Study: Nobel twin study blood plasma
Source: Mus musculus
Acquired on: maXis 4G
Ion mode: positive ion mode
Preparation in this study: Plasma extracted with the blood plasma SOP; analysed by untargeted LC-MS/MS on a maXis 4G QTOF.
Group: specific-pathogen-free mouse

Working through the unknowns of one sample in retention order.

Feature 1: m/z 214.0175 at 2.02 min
- {134.0606, 100} C8H8NO+ loss of SO3
- {125.9840, 22}
- {133.0515, 22}
- {84.9597, 17}
- {187.0262, 12}
- {119.0019, 11}
- {168.9840, 11}
- {110.1281, 10}
- {154.9411, 10}
- {116.0717, 10}
- {143.0848, 8}
- {79.0562, 8}
- {189.0134, 8}
- {144.0042, 7}
- {151.1159, 7}
- {153.0749, 7}
- {111.0426, 6}
- {121.0161, 6}
- {211.0164, 6}
- {128.9870, 6}
- {135.0630, 4}
ID: Tentatively Indoxyl sulfate, O=S(=O)(O)Oc1c[nH]c2ccccc12 or a related isomer (C8H7NO4S, [M+H]+).
Structure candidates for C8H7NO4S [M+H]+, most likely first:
  Indoxyl sulfate, O=S(=O)(O)Oc1c[nH]c2ccccc12: 0.33
  other: 0.67

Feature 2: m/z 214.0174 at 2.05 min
- {134.0609, 100} C8H8NO+ loss of SO3
- {133.0551, 21}
- {135.0620, 9}
- {198.0097, 8}
- {133.0165, 7}
- {170.0786, 6}
- {142.0503, 5} C6H8NO3+ loss of C2OS
- {162.0067, 5}
- {126.9896, 4}
- {105.0346, 4} C7H5O+
- {176.9251, 4}
- {106.0656, 4}
- {136.0410, 4}
- {196.9061, 3}
ID: [M+H]+ of C8H7NO4S; best candidate, uncertain: Indoxyl sulfate, O=S(=O)(O)Oc1c[nH]c2ccccc12. Class: Organic sulfuric acids and derivatives.
Structure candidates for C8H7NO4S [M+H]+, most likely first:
  Indoxyl sulfate, O=S(=O)(O)Oc1c[nH]c2ccccc12: 0.50
  O=S(=O)(O)Oc1ccc2[nH]ccc2c1 (in silico): 0.07
  1H-indol-6-yl hydrogen sulfate, O=S(=O)(O)Oc1ccc2cc[nH]c2c1: 0.05
  1H-indol-7-yl hydrogen sulfate, O=S(=O)(O)Oc1cccc2cc[nH]c12: 0.04
  other: 0.34

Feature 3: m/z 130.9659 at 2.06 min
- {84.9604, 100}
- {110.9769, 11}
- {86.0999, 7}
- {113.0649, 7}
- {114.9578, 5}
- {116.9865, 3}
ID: Reads as inorganic or metal-containing ion. A better scan would help confirm this.

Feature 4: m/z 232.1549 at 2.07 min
- {232.1550, 100} C11H22NO4+ precursor
- {85.0292, 51} C4H5O2+
- {173.0806, 17}
- {144.1048, 5}
- {128.9522, 4}
- {208.9764, 3}
- {143.9507, 3}
- {187.0147, 3}
- {205.9986, 3}
- {105.0660, 2}
- {125.1105, 2}
- {178.8971, 2}
- {125.9622, 2}
- {169.9110, 2}
- {174.0843, 2}
- {227.0346, 2}
- {190.9638, 2}
- {202.9404, 2}
- {86.0295, 2}
- {135.9407, 2}
- {175.0900, 2}
- {194.9385, 2}
ID: Composition C11H22NO4+; not identified further. A better scan would help confirm this.

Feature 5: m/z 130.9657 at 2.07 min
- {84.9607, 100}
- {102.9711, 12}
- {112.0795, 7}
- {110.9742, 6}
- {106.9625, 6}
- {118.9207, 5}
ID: Reads as inorganic or metal-containing ion. A better scan would help confirm this.

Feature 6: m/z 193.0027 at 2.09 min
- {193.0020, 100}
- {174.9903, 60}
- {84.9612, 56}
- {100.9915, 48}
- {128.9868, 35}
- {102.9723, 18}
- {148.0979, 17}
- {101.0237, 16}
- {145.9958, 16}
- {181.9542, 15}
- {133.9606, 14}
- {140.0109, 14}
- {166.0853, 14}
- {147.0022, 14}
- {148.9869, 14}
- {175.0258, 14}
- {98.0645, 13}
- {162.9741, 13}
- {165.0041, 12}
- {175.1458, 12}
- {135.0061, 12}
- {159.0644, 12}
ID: Mass differences fit CH2O2 + H2O to 128.9868. Small ions: 101.0237 C4H5O3+. Formula: undetermined. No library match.

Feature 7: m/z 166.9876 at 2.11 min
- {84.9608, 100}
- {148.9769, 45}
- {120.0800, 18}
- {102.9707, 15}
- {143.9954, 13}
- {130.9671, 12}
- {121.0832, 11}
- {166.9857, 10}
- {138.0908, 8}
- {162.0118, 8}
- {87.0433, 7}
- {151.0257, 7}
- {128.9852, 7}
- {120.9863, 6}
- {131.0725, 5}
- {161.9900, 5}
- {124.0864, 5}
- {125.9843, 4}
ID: Reads as inorganic or metal-containing ion.

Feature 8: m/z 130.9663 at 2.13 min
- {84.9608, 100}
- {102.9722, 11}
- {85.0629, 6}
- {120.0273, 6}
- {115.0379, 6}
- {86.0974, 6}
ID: Reads as inorganic or metal-containing ion. A better scan would help confirm this.
